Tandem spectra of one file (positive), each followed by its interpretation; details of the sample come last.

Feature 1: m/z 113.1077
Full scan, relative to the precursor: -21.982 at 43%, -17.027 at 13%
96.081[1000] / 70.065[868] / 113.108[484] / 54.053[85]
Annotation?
Ion C6H13N2+, likely [M+H]+ of C6H12N2; structure open. Retention 14.6 min. Energy setting: 30.
Peaks: 113.108 C6H13N2+ precursor | 96.081 C6H10N+ loss of NH3 | 70.065 C4H8N+ loss of C2H5N

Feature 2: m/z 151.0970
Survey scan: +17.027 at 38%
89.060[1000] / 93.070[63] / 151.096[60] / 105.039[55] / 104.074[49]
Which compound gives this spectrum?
Ion C6H15O4+, likely [M+H]+ of C6H14O4; structure open. Retention 14.6 min. Energy setting: 30.
Peaks: 151.096 C6H15O4+ precursor | 89.060 C4H9O2+ loss of C2H6O2
Chance of each structure for C6H14O4 [M+H]+: Triethylene glycol, OCCOCCOCCO: 0.41 | not listed: 0.59

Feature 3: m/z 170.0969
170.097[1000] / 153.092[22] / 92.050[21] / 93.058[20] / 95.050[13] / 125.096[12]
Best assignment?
The ion is C12H12N+. Retention 14.7 min. Energy setting: 30.

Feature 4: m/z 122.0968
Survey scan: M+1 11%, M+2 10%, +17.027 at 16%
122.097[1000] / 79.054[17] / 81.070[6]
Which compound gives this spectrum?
The ion is C8H12N+. A better scan would help confirm this. Retention 14.7 min. Energy setting: 30.
Peaks: 122.097 C8H12N+ precursor | 81.070 C6H9+ loss of C2H3N | 79.054 C6H7+ loss of C2H5N

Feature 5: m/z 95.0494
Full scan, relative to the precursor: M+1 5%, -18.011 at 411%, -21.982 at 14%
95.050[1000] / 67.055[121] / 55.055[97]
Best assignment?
The ion is C6H7O+. A better scan would help confirm this. Retention 14.7 min. Energy setting: 30.
Peaks: 95.050 C6H7O+ precursor | 67.055 C5H7+ loss of CO
Chance of each structure for C6H6O [M+H]+: 3-methylpenta-1,2,4-trien-1-one, C=CC(C)=C=C=O: 0.07 | 1-ethynylcyclopropane-1-carbaldehyde, C#CC1(C=O)CC1: 0.03 | 2-ethynylcyclobutan-1-one, C#CC1CCC1=O: 0.03 | not listed: 0.87

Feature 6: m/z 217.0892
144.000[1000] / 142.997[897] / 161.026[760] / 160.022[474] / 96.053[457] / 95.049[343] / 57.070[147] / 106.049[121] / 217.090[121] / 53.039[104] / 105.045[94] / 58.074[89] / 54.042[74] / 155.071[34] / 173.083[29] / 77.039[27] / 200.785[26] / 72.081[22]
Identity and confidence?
Probably not a sample metabolite as such: magnesium adduct ion, MgC4H16N3O4Na+. Retention 14.7 min. Energy setting: 30.

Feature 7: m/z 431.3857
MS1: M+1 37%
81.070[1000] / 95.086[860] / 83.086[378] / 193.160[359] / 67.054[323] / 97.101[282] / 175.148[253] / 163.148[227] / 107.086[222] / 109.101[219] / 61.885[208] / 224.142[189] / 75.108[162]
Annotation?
Small ions: 163.148 C12H19+, 109.101 C8H13+, 107.086 C8H11+, 97.101 C7H13+, 95.086 C7H11+, 83.086 C6H11+, 81.070 C6H9+, 67.054 C5H7+. Retention 14.7 min. Energy setting: 30.

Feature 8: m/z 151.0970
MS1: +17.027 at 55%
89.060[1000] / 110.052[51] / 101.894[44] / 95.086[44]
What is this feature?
Ion C6H15O4+, likely [M+H]+ of C6H14O4; structure open. Retention 14.7 min. Energy setting: 30.
Peaks: 89.060 C4H9O2+ loss of C2H6O2
Chance of each structure for C6H14O4 [M+H]+: Triethylene glycol, OCCOCCOCCO: 0.41 | not listed: 0.59

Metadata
Instrument: Thermo Q Exactive Plus Orbitrap
Sample: run type: pooled QC; method: HILIC, positive mode; material: Jejunum
Dataset: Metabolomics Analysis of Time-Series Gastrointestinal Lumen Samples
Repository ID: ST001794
